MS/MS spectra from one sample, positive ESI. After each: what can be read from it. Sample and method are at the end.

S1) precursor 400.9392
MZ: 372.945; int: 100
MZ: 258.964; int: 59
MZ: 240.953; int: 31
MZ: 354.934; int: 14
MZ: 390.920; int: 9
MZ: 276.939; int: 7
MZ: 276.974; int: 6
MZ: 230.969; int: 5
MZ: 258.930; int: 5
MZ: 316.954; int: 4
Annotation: Reads as inorganic or metal-containing ion. RT 34 s.

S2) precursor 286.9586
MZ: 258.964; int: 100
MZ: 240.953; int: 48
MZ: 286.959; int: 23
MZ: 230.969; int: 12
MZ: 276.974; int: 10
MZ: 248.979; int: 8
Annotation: Reads as inorganic or metal-containing ion. RT 34 s.

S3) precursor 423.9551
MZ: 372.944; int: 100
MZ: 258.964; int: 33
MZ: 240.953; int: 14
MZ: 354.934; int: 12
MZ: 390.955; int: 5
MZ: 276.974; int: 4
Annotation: Reads as inorganic or metal-containing ion. RT 34 s.

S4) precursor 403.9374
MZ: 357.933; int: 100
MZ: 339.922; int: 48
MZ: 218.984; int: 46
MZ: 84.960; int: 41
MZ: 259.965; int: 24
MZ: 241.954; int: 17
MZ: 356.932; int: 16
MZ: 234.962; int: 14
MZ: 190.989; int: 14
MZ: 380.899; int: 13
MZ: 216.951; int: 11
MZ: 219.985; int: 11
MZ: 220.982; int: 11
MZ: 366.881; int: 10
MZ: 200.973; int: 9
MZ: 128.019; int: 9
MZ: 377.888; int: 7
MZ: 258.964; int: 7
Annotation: Reads as inorganic or metal-containing ion. RT 34 s.

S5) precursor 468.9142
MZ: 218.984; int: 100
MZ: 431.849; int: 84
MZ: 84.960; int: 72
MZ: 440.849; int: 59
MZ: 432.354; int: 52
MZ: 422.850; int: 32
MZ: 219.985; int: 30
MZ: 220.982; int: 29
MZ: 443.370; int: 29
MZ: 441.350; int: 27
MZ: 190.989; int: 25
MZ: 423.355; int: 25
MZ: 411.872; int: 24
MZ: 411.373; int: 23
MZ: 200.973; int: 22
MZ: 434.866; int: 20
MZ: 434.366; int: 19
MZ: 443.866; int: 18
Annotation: Reads as inorganic or metal-containing ion. A better scan would help confirm this. RT 35 s.

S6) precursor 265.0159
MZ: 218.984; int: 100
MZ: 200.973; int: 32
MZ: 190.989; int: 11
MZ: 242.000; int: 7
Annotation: Reads as metal adduct ion. RT 35 s.

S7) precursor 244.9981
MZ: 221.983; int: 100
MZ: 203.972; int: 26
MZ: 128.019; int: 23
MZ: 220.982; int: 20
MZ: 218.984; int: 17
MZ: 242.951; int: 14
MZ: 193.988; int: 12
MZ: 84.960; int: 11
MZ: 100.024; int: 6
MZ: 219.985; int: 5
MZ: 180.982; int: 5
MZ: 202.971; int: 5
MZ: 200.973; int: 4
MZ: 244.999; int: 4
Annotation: Reads as inorganic or metal-containing ion. RT 35 s.

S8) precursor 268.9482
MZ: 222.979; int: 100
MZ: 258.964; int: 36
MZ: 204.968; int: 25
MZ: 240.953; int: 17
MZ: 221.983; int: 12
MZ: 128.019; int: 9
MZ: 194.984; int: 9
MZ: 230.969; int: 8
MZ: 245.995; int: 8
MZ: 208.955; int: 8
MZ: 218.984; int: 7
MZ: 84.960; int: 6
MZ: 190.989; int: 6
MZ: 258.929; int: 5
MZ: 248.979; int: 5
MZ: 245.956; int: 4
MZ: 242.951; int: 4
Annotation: Reads as inorganic or metal-containing ion. RT 36 s.

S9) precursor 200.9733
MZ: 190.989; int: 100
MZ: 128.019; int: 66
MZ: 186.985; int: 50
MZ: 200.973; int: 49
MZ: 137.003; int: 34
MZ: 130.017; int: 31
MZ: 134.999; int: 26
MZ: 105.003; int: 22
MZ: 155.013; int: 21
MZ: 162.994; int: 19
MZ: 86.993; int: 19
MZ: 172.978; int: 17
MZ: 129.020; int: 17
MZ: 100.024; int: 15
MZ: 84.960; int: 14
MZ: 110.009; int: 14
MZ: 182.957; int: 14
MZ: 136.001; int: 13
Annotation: Reads as calcium adduct ion (CaC8H3NO3+). A better scan would help confirm this. RT 36 s.

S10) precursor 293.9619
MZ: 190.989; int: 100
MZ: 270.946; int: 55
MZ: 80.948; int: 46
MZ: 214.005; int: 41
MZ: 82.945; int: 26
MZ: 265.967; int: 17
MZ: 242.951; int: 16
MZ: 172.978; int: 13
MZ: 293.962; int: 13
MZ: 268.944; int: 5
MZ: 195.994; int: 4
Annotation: Reads as inorganic or metal-containing ion. RT 36 s.

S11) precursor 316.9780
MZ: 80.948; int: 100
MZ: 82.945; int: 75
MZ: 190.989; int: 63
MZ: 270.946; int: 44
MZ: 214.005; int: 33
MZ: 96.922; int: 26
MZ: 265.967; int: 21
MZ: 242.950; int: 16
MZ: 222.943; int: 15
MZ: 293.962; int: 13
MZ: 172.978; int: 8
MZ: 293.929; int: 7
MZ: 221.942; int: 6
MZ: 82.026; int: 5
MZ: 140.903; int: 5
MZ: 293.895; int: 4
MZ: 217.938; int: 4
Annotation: Reads as inorganic or metal-containing ion. RT 36 s.

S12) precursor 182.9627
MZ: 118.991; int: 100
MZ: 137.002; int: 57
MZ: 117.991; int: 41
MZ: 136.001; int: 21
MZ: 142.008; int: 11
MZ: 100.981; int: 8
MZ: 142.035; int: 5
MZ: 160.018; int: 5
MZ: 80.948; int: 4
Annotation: Reads as inorganic or metal-containing ion. A better scan would help confirm this. RT 37 s.

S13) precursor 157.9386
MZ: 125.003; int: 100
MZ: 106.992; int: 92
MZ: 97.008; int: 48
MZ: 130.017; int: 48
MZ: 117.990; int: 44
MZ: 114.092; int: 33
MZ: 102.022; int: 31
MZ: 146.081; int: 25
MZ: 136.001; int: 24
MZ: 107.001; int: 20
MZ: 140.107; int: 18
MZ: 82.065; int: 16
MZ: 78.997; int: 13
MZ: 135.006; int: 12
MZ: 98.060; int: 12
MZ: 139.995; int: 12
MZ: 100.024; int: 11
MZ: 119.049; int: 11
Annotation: Reads as inorganic or metal-containing ion. A better scan would help confirm this. RT 40 s.

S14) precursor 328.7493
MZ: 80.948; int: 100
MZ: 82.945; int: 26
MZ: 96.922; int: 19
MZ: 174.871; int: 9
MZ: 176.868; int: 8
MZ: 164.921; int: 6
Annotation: Reads as inorganic or metal-containing ion. RT 42 s.

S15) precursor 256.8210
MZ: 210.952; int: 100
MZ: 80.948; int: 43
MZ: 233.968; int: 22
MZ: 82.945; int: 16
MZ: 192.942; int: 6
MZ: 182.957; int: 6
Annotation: Reads as inorganic or metal-containing ion. RT 42 s.

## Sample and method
Source given for the study: environmental samples
MS platform: Q Exactive
Sample: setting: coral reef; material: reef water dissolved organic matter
Dataset: Moorea2021 Diel PearlJam Recharge
Accession: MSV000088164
